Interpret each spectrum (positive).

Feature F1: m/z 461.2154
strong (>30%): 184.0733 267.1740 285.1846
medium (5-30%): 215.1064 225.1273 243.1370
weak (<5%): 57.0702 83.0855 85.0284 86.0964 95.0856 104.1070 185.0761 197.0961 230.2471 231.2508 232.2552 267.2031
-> Neutral losses: C6H8O6 to 285.1846. Candidate ion formulas, none certain: C19H34N4O7P+, score 0.18. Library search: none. Retention 13.5 min.

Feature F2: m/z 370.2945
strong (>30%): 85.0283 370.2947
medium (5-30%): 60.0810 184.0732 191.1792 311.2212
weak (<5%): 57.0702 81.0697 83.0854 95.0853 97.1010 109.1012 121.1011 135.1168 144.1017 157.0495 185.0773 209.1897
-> Likely formula C21H40NO4 ([M]+, ion C21H40NO4+). Likely class: Fatty Acyls. Retention 13.5 min.
Peak assignments: 60.0810 C3H10N+ | 85.0283 C4H5O2+ | 191.1792 C14H23+ | 209.1897 C14H25O+ | 311.2212 C18H31O4+ (C3H9N lost) | 370.2947 C21H40NO4+ (precursor)

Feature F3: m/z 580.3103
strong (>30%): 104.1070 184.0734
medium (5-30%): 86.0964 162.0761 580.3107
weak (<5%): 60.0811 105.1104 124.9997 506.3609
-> Candidate ion formulas, none certain: C30H46NO10+, score 0.69. Assuming C30H46NO10+: assigned ions: 162.0761 C6H12NO4+, 104.1070 C5H14NO+, 86.0964 C5H12N+. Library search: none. Retention 13.6 min.

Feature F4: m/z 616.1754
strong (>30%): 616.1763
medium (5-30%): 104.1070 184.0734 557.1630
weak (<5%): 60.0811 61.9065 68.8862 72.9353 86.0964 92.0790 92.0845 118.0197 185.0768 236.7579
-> Low-mass fragments fit 104.1070 C5H14NO+, 86.0964 C5H12N+. Formula: undetermined. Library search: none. Retention 13.7 min.

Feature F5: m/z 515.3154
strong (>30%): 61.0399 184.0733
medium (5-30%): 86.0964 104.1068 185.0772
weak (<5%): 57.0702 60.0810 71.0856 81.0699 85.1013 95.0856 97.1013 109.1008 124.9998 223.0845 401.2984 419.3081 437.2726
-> Low-mass fragments fit 104.1068 C5H14NO+, 86.0964 C5H12N+. Formula: undetermined. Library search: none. Retention 13.7 min.

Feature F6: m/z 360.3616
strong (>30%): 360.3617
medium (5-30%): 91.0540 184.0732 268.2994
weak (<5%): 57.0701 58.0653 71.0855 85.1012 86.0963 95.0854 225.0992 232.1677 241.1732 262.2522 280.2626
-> Low-mass fragments fit 95.0854 C7H11+, 91.0540 C7H7+, 86.0963 C5H12N+, 85.1012 C6H13+, 71.0855 C5H11+, 58.0653 C3H8N+, 57.0701 C4H9+. Formula: undetermined. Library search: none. Retention 13.8 min.

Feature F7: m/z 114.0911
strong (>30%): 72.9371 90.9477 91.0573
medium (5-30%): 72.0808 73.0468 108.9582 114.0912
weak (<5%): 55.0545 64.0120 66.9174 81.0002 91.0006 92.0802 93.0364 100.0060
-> Ion formula probably C6H12NO+. Another ion of the same compound would help confirm this. Some main peaks are unassigned, so the spectrum may be mixed. Retention 14.0 min.

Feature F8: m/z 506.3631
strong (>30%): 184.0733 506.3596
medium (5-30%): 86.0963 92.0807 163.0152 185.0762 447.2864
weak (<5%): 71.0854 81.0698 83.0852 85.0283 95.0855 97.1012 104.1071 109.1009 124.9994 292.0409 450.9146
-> Low-mass fragments fit 95.0855 C7H11+, 86.0963 C5H12N+. Formula: undetermined. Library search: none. Retention 14.0 min.

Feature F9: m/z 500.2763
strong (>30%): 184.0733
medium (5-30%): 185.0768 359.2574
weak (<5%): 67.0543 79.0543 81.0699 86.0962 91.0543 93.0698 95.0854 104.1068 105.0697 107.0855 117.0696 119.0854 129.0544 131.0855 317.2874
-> Ion formula probably C25H43NO7P+. This scan alone may not settle the call. Retention 14.0 min.
Peak assignments: 184.0733 C5H15NO4P+ | 359.2574 C23H35O3+

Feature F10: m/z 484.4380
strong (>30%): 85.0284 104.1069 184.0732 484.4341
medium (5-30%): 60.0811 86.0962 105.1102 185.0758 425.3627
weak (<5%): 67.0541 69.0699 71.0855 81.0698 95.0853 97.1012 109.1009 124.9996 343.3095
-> Low-mass fragments fit 104.1069 C5H14NO+, 86.0962 C5H12N+, 85.0284 C4H5O2+, 69.0699 C5H9+, 60.0811 C3H10N+. Formula: undetermined. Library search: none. Retention 14.0 min.

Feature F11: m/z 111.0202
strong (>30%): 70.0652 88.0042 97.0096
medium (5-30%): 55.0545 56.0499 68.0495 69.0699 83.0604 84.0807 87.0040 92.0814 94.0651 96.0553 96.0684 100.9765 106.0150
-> Formula: undetermined. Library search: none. Retention 14.2 min.

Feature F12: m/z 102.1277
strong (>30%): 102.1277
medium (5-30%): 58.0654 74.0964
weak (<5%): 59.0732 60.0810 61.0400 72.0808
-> Likely Triethylamine, CCN(CC)CC (C6H15N, [M+H]+). Likely class: Organonitrogen compounds. Retention 14.3 min.
Peak assignments: 58.0654 C3H8N+ (C3H8 lost) | 60.0810 C3H10N+ (C3H6 lost) | 72.0808 C4H10N+ (C2H6 lost) | 74.0964 C4H12N+ (C2H4 lost) | 102.1277 C6H16N+ (precursor)
Structure candidates for C6H15N [M+H]+, most likely first: Triethylamine, CCN(CC)CC, p=0.78 | something else, p=0.22

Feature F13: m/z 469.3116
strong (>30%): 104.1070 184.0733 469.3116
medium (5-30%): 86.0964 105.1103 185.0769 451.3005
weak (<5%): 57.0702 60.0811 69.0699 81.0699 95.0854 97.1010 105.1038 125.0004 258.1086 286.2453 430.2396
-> The ion is C22H47NO7P+. Likely class: Glycerophospholipids. What was isolated is the M+1 isotope of that ion. Retention 14.4 min.

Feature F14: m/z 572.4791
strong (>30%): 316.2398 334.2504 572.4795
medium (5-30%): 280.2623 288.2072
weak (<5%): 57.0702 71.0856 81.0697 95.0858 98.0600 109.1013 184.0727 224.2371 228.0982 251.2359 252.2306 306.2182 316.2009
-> Candidate ion formulas, none certain: C33H67NO4P+, score 0.27. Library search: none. Retention 14.6 min.

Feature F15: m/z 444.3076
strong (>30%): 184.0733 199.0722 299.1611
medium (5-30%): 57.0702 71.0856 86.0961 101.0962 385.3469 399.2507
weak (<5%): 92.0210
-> Neutral losses: C2H7N to 399.2507. Low-mass fragments fit 101.0962 C6H13O+, 86.0961 C5H12N+, 71.0856 C5H11+, 57.0702 C4H9+. Formula: undetermined. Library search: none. Retention 14.6 min.

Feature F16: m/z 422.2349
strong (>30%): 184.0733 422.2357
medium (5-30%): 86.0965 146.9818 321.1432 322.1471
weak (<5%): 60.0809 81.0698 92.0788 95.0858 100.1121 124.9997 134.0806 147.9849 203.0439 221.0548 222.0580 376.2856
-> Low-mass fragments fit 86.0965 C5H12N+. Candidate ion formulas, none certain: C23H36NO4S+, score 0.22. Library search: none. Retention 14.6 min.

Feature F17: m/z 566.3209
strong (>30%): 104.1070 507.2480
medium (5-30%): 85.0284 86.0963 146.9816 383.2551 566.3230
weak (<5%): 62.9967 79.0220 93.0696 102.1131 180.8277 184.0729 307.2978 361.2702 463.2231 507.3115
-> Likely the lipid LPC 20:4 (C28H50NO7P, [M+Na]+). Retention 14.9 min.
Peak assignments: 85.0284 C4H5O2+ | 86.0963 C5H12N+ | 104.1070 C5H14NO+ | 146.9816 C2H5NaO4P+ | 507.2480 C25H41NaO7P+ (C3H9N lost) | 566.3230 C28H50NNaO7P+ (precursor)

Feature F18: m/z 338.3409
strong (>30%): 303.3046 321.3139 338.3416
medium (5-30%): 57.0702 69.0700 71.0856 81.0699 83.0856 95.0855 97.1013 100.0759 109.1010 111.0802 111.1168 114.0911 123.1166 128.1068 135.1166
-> The ion is C22H44NO+. Retention 15.0 min.
Peak assignments: 57.0702 C4H9+ | 69.0700 C5H9+ | 71.0856 C5H11+ | 81.0699 C6H9+ | 83.0856 C6H11+ | 95.0855 C7H11+ | 97.1013 C7H13+ | 100.0759 C5H10NO+ | 109.1010 C8H13+ | 111.0802 C7H11O+ | 111.1168 C8H15+ | 114.0911 C6H12NO+ | 123.1166 C9H15+ | 128.1068 C7H14NO+ | 135.1166 C10H15+ | 303.3046 C22H39+ (H2O + NH3 lost) | 338.3416 C22H44NO+ (precursor)

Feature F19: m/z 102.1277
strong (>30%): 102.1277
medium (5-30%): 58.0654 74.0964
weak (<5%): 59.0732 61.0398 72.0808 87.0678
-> Likely Triethylamine, CCN(CC)CC (C6H15N, [M+H]+). Likely class: Organonitrogen compounds. Retention 15.1 min.
Peak assignments: 58.0654 C3H8N+ (C3H8 lost) | 72.0808 C4H10N+ (C2H6 lost) | 74.0964 C4H12N+ (C2H4 lost) | 102.1277 C6H16N+ (precursor)
Structure candidates for C6H15N [M+H]+, most likely first: Triethylamine, CCN(CC)CC, p=0.78 | something else, p=0.22

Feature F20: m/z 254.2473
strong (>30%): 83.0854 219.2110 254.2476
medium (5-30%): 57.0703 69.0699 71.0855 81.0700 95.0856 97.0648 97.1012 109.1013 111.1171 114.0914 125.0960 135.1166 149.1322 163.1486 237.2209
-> Likely formula C16H31NO ([M+H]+, ion C16H32NO+). Likely class: Fatty Acyls. Retention 15.1 min.
Peak assignments: 57.0703 C4H9+ | 69.0699 C5H9+ | 71.0855 C5H11+ | 81.0700 C6H9+ | 83.0854 C6H11+ | 95.0856 C7H11+ | 97.0648 C6H9O+ | 97.1012 C7H13+ | 109.1013 C8H13+ | 111.1171 C8H15+ | 114.0914 C6H12NO+ | 125.0960 C8H13O+ | 135.1166 C10H15+ | 219.2110 C16H27+ (H2O + NH3 lost) | 237.2209 C16H29O+ (NH3 lost) | 254.2476 C16H32NO+ (precursor)

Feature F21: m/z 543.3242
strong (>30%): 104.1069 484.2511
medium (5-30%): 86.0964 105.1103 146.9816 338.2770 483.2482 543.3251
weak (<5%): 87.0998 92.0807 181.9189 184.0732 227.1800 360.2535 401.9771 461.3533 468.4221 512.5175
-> The ion is C26H50NNaO7P+. Likely class: Glycerophospholipids. What was isolated is the M+1 isotope of that ion. Retention 15.1 min.

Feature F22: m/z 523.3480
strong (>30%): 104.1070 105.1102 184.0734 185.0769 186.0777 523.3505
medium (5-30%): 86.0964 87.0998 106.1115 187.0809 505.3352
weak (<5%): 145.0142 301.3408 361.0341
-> Low-mass fragments fit 104.1070 C5H14NO+, 86.0964 C5H12N+. Formula: undetermined. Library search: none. Retention 15.1 min.

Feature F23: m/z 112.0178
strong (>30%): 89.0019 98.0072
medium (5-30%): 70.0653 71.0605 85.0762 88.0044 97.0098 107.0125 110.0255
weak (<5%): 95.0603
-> Formula: undetermined. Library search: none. Retention 15.4 min.

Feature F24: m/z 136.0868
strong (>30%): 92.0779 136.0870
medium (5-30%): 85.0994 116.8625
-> Ion formula probably C7H10N3+. Retention 15.4 min.

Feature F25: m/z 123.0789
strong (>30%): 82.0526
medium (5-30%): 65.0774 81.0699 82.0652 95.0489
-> Neutral losses: C2H4 to 95.0489. Low-mass fragments fit 95.0489 C6H7O+, 82.0652 C5H8N+, 81.0699 C6H9+. Formula: undetermined. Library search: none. Retention 15.7 min.

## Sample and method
Species: Homo sapiens
Preparation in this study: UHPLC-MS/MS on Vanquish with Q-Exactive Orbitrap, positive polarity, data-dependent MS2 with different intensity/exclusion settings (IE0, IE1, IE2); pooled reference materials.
Material: plasma (reference material SRM 1950)
Method: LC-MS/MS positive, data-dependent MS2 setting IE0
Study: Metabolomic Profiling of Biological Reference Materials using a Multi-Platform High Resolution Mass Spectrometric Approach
